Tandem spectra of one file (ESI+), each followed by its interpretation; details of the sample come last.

{"spectrumId": "F1", "precMz": 662.4408, "mzs": [184.0736, 185.0800, 662.4414], "intensities": [100, 6, 26], "assignment": ["C5H15NO4P+", "C9H13O4+", "C34H65NO9P+ precursor"]}
Assignment: Probably PS O-28:2, C34H64NO9P, as [M+H]+. It comes off at 9.7 min.

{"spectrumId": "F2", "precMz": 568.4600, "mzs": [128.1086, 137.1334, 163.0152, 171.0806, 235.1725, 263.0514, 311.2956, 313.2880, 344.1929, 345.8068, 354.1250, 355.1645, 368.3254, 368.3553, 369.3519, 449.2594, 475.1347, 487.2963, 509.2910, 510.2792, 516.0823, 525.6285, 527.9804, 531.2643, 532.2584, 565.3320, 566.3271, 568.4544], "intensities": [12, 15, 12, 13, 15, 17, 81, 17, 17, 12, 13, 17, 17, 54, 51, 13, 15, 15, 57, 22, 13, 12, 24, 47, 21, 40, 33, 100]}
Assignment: Tentative composition C33H62NO6+. A better scan would help confirm this. Some main peaks are unassigned, so the spectrum may be mixed. It comes off at 9.8 min.

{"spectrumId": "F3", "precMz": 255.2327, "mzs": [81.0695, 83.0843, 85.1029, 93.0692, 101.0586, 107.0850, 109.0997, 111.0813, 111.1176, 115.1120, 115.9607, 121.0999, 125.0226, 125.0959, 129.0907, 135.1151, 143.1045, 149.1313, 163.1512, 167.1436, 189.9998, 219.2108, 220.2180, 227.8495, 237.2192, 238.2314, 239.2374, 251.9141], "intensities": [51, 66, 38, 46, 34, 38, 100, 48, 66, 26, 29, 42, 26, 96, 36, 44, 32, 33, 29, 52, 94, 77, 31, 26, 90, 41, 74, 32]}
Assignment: Composition C16H31O2+; not identified further. It comes off at 9.8 min.

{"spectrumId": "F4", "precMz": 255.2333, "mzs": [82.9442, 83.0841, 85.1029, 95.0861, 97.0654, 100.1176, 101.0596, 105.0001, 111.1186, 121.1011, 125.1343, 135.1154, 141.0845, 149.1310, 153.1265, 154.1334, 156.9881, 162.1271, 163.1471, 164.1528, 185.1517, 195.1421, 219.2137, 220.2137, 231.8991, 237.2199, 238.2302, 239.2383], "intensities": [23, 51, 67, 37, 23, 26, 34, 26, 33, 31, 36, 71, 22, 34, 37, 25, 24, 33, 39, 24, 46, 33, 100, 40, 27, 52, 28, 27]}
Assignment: Composition C16H31O2+; not identified further. A better scan would help confirm this. It comes off at 9.7 min.

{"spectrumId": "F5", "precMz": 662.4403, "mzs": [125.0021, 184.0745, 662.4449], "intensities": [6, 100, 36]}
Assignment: Tentatively the lipid PS O-28:2 (C34H64NO9P, [M+H]+). It comes off at 9.7 min.

{"spectrumId": "F6", "precMz": 504.3253, "mzs": [117.9627, 133.0856, 184.0721, 187.0087, 225.1628, 247.2641, 263.0453, 264.2679, 309.0015, 319.1110, 320.1063, 375.1737, 375.2363, 376.1732, 376.2215, 389.2590, 402.3960, 421.7636, 425.1992, 430.1551, 431.2337, 432.2301, 453.2213, 478.3357, 487.1998, 487.2990, 488.3076, 501.3298], "intensities": [9, 8, 9, 8, 10, 8, 19, 8, 7, 31, 8, 77, 9, 20, 7, 9, 10, 9, 8, 8, 52, 11, 11, 12, 9, 100, 30, 15], "assignment": ["", "", "C5H15NO4P+", "", "", "", "C13H12O4P+", "C18H34N+", "", "C17H20O4P+", "C16H19NO4P+", "C21H28O4P+", "", "", "", "", "", "", "", "", "C25H36O4P+ (C4H11N lost)", "C24H35NO4P+ (C5H12 lost)", "", "", "", "C29H44O4P+ (NH3 lost)", "C29H45O4P+•", ""]}
Assignment: Tentative composition C29H47NO4P+. Another ion of the same compound would help confirm this. It comes off at 9.8 min.

{"spectrumId": "F7", "precMz": 504.3244, "mzs": [118.0865, 142.0909, 184.0733, 192.8732, 235.8687, 248.0606, 263.0456, 264.0470, 274.0120, 276.0142, 282.9608, 313.2065, 319.1075, 320.1107, 329.1567, 332.1438, 358.0519, 375.1731, 376.1746, 377.1862, 398.3945, 410.2486, 431.2382, 432.2437, 443.3044, 453.2205, 487.3013, 488.3040], "intensities": [6, 10, 8, 8, 7, 8, 41, 12, 7, 7, 5, 6, 35, 13, 6, 7, 9, 100, 29, 9, 5, 6, 24, 14, 6, 13, 69, 32], "assignment": ["", "", "C5H15NO4P+", "", "", "", "C13H12O4P+", "", "", "", "", "", "C17H20O4P+", "", "", "", "", "C21H28O4P+", "", "C21H30O4P+", "", "", "", "C25H37O4P+•", "", "", "", ""]}
Assignment: Tentative composition C29H47NO4P+. Another ion of the same compound would help confirm this. It comes off at 9.7 min.

{"spectrumId": "F8", "precMz": 504.3248, "mzs": [125.0887, 151.1090, 200.1216, 230.9425, 263.0478, 264.0498, 272.1295, 285.1304, 319.1101, 320.1110, 331.1746, 338.2041, 375.1707, 376.1819, 393.1844, 394.1584, 398.2412, 422.2300, 431.2366, 431.2841, 432.2237, 433.2428, 451.1532, 452.0505, 464.0652, 487.3027, 488.3032, 502.3324], "intensities": [11, 9, 9, 11, 67, 11, 8, 9, 80, 14, 11, 10, 100, 38, 10, 8, 11, 9, 62, 11, 14, 9, 10, 10, 10, 93, 42, 13], "assignment": ["", "", "", "", "", "", "", "", "C17H20O4P+", "", "", "", "C21H28O4P+", "C21H29O4P+•", "", "", "", "", "C25H36O4P+ (C4H11N lost)", "", "", "", "", "", "", "", "", ""]}
Assignment: Tentative composition C29H47NO4P+. Another ion of the same compound would help confirm this. It comes off at 9.7 min.

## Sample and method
Sample origin: Homo sapiens
Mass spectrometer: maXis 4G
Preparation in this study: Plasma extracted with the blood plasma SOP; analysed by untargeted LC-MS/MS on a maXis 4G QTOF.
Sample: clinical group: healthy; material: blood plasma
Project: Nobel twin study blood plasma
Tags: blood, serum, twins, NAFLD, Cirrhosis
